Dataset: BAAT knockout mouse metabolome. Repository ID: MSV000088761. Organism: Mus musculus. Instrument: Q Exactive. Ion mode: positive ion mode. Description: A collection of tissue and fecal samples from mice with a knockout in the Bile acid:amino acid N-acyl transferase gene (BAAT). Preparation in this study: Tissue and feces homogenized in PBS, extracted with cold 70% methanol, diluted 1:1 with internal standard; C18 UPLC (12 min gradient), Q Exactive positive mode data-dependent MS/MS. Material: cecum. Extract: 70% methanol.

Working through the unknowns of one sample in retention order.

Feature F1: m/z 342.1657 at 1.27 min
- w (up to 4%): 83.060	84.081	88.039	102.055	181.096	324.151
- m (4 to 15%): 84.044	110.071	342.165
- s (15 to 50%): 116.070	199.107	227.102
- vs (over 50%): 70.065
[M+H]+ of C15H23N3O6; probably Pro-Glu-Pro, O=C(O)CCC(NC(=O)C1CCCN1)C(=O)N1CCCC1C(=O)O or a near isomer. Likely class: Polypeptides.
Assigned peaks: m/z 70.065 C4H8N+; m/z 84.044 C4H6NO+; m/z 110.071 C5H8N3+; m/z 116.070 C5H10NO2+; m/z 199.107 C9H15N2O3+; m/z 227.102 C10H15N2O4+; m/z 342.165 precursor
Ranked candidates for C15H23N3O6 [M+H]+: Pro-Glu-Pro, O=C(O)CCC(NC(=O)C1CCCN1)C(=O)N1CCCC1C(=O)O: 0.73; something else: 0.27

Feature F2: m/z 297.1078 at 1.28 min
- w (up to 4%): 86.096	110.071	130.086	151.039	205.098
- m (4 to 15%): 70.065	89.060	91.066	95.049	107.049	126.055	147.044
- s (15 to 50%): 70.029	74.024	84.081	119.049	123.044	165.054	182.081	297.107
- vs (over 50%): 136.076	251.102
[M+H]+ of C13H16N2O6; best candidate, uncertain: NC(CC(=O)NC(Cc1ccc(O)cc1)C(=O)O)C(=O)O.
Assigned peaks: m/z 70.029 C3H4NO+; m/z 70.065 C4H8N+; m/z 74.024 C2H4NO2+; m/z 84.081 C5H10N+; m/z 89.060 C4H9O2+; m/z 95.049 C6H7O+; m/z 107.049 C7H7O+; m/z 119.049 C8H7O+; m/z 123.044 C7H7O2+; m/z 126.055 C6H8NO2+; m/z 136.076 C8H10NO+; m/z 147.044 C9H7O2+; m/z 165.054 C9H9O3+; m/z 182.081 C9H12NO3+; m/z 251.102 C12H15N2O4+ (CH2O2 lost); m/z 297.107 precursor
Ranked candidates for C13H16N2O6 [M+H]+: NC(CC(=O)NC(Cc1ccc(O)cc1)C(=O)O)C(=O)O: 0.60; Aspartyltyrosine, NC(CC(=O)O)C(=O)NC(Cc1ccc(O)cc1)C(=O)O: 0.09; something else: 0.31

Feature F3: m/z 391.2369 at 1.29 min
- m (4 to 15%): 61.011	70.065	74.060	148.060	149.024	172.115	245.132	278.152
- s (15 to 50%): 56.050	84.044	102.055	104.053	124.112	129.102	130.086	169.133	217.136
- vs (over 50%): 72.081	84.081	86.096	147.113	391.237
C17H35N4O4S+; most likely C17H34N4O4S as [M+H]+. No structure assigned. Likely class: Polypeptides.
Assigned peaks: m/z 56.050 C3H6N+; m/z 61.011 C2H5S+; m/z 70.065 C4H8N+; m/z 72.081 C4H10N+; m/z 74.060 C3H8NO+; m/z 84.044 C4H6NO+; m/z 84.081 C5H10N+; m/z 86.096 C5H12N+; m/z 102.055 C4H8NO2+; m/z 104.053 C4H10NS+; m/z 124.112 C8H14N+; m/z 129.102 C6H13N2O+; m/z 130.086 C6H12NO2+; m/z 147.113 C6H15N2O2+; m/z 148.060 C5H10NO4+; m/z 149.024 C8H5O3+; m/z 169.133 C9H17N2O+; m/z 172.115 C9H18NS+; m/z 217.136 C10H21N2OS+; m/z 245.132 C11H21N2O2S+; m/z 278.152 C11H24N3O3S+; m/z 391.237 precursor
Ranked candidates for C17H34N4O4S [M+H]+: Leu-Met-Lys, CSCCC(NC(=O)C(N)CC(C)C)C(=O)NC(CCCCN)C(=O)O: 0.15; isoleucylmethionyllysine, CCC(C)C(N)C(=O)NC(CCSC)C(=O)NC(CCCCN)C(=O)O: 0.06; something else: 0.79

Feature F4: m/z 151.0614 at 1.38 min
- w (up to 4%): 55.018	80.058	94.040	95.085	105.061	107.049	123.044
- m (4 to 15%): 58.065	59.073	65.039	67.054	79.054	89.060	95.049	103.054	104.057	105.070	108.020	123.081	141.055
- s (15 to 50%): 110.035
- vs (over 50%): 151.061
Ion formula C6H7N4O+; adduct and structure open.

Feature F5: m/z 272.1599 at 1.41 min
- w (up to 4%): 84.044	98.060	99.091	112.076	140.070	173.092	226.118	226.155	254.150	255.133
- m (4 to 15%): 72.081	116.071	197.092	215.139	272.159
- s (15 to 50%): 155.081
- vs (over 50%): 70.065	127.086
Tentatively Gly-Pro-Val, CC(C)C(NC(=O)C1CCCN1C(=O)CN)C(=O)O or a related isomer (C12H21N3O4, [M+H]+). Likely class: Polypeptides.
Assigned peaks: m/z 70.065 C4H8N+; m/z 72.081 C4H10N+; m/z 116.071 C5H10NO2+; m/z 127.086 C6H11N2O+; m/z 155.081 C7H11N2O2+; m/z 197.092 C9H13N2O3+ (C3H9NO lost); m/z 215.139 C10H19N2O3+ (C2H3NO lost); m/z 272.159 precursor
Ranked candidates for C12H21N3O4 [M+H]+: Gly-Pro-Val, CC(C)C(NC(=O)C1CCCN1C(=O)CN)C(=O)O: 0.68; something else: 0.32

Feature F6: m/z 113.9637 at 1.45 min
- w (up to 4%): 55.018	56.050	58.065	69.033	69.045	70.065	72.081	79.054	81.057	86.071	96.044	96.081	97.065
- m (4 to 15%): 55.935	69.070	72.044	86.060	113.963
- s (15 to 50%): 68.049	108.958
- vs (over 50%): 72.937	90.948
Reads as iron adduct ion (FeC2H4NO+).

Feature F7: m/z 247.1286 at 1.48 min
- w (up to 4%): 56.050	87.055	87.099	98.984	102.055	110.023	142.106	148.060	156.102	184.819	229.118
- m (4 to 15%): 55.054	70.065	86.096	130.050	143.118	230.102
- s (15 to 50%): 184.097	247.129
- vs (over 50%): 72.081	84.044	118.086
Likely gamma-glutamylvaline, CC(C)C(NC(=O)CCC(N)C(=O)O)C(=O)O (C10H18N2O5, [M+H]+). Likely class: Carboxylic acids and derivatives.
Assigned peaks: m/z 55.054 C4H7+; m/z 70.065 C4H8N+; m/z 72.081 C4H10N+ valine immonium; m/z 84.044 C4H6NO+; m/z 86.096 C5H12N+; m/z 118.086 C5H12NO2+ from *NC(C(=O)O)C(C)C; m/z 130.050 C5H8NO3+ from *C(=O)CCC(N)C(=O)O; m/z 143.118 C7H15N2O+; m/z 184.097 C9H14NO3+ (CH5NO2 lost); m/z 230.102 C10H16NO5+ (NH3 lost); m/z 247.129 precursor
Ranked candidates for C10H18N2O5 [M+H]+: gamma-glutamylvaline, CC(C)C(NC(=O)CCC(N)C(=O)O)C(=O)O: 0.70; 2-amino-5-[[(1S)-1-carboxybutyl]amino]-5-oxopentanoic acid, CCCC(NC(=O)CCC(N)C(=O)O)C(=O)O: 0.04; something else: 0.26

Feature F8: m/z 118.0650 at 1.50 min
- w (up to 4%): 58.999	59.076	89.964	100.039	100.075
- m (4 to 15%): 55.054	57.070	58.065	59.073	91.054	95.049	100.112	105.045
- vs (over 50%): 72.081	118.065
Ion formula probably C8H8N+. Much of the strong signal is not assigned to this ion.

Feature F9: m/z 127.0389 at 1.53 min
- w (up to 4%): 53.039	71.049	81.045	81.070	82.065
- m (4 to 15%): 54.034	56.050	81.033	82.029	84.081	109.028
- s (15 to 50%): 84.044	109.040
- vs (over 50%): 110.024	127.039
Ion formula C6H7O3+; adduct and structure open.

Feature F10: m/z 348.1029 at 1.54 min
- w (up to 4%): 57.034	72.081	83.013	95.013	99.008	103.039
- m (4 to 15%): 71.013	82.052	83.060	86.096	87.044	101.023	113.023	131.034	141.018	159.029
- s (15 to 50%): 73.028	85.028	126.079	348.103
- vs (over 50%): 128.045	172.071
[M+H]+ of C12H17N3O9; probably Cc1ncc([N+](=O)[O-])n1CCOC1OC(C(=O)O)C(O)C(O)C1O or a near isomer.
Assigned peaks: m/z 71.013 C3H3O2+; m/z 73.028 C3H5O2+; m/z 83.060 C4H7N2+; m/z 85.028 C4H5O2+; m/z 86.096 C5H12N+; m/z 87.044 C4H7O2+; m/z 101.023 C4H5O3+; m/z 113.023 C5H5O3+; m/z 128.045 C4H6N3O2+; m/z 131.034 C5H7O4+; m/z 141.018 C6H5O4+; m/z 159.029 C6H7O5+; m/z 172.071 C6H10N3O3+; m/z 348.103 precursor
Ranked candidates for C12H17N3O9 [M+H]+: Cc1ncc([N+](=O)[O-])n1CCOC1OC(C(=O)O)C(O)C(O)C1O: 0.79; something else: 0.21

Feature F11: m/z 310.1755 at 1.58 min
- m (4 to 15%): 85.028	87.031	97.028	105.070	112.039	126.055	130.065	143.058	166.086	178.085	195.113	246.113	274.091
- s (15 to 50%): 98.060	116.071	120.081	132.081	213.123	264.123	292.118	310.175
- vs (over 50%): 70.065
Tentatively Pro-Pro-Pro, O=C(O)C1CCCN1C(=O)C1CCCN1C(=O)C1CCCN1 or a related isomer (C15H23N3O4, [M+H]+).
Assigned peaks: m/z 70.065 C4H8N+; m/z 85.028 C4H5O2+; m/z 97.028 C5H5O2+; m/z 98.060 C5H8NO+; m/z 105.070 C8H9+; m/z 112.039 C5H6NO2+; m/z 116.071 C5H10NO2+; m/z 120.081 C8H10N+; m/z 126.055 C6H8NO2+; m/z 130.065 C9H8N+; m/z 132.081 C9H10N+; m/z 166.086 C9H12NO2+; m/z 178.085 C10H12NO2+; m/z 195.113 C10H15N2O2+; m/z 213.123 C10H17N2O3+ (C5H7NO lost); m/z 246.113 C14H16NO3+ (CH8N2O lost); m/z 264.123 C14H18NO4+ (CH6N2 lost); m/z 310.175 precursor
Ranked candidates for C15H23N3O4 [M+H]+: Pro-Pro-Pro, O=C(O)C1CCCN1C(=O)C1CCCN1C(=O)C1CCCN1: 0.66; something else: 0.34

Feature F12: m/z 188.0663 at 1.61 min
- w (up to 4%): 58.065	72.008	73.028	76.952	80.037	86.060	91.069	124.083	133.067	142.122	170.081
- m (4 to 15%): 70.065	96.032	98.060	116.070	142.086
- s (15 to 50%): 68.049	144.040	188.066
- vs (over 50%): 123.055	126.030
Ion formula C6H10N3O4+; adduct and structure open. Likely class: Azoles.
Assigned peaks: m/z 68.049 C4H6N+; m/z 70.065 C4H8N+; m/z 98.060 C5H8NO+ (CH2N2O3 lost); m/z 116.070 C5H10NO2+ (CN2O2 lost); m/z 126.030 C4H4N3O2+ (C2H6O2 lost); m/z 144.040 C4H6N3O3+ (C2H4O lost); m/z 188.066 precursor

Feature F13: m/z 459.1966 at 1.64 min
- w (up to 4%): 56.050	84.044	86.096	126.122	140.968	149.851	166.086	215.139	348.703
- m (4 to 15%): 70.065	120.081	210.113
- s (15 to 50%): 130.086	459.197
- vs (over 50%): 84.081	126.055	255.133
Ion formula probably C20H31N2O10+. Another ion of the same compound would help confirm this.
Assigned peaks: m/z 70.065 C4H8N+; m/z 84.081 C5H10N+; m/z 120.081 C8H10N+; m/z 126.055 C6H8NO2+; m/z 130.086 C6H12NO2+; m/z 210.113 C11H16NO3+; m/z 255.133 C12H19N2O4+; m/z 459.197 precursor

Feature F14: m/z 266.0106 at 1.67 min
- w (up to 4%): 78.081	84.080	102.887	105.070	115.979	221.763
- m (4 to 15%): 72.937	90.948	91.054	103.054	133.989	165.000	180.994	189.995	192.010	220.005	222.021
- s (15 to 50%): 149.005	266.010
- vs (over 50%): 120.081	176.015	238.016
Reads as iron adduct ion (FeC10H12NO4+).

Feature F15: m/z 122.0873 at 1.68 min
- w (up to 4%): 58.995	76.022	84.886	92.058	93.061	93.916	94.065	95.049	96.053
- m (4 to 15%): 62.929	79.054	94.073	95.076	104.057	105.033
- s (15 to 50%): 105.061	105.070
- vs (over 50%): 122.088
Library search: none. No formula scored well. Neutral losses: NH3 to 105.061, HCN to 95.076.
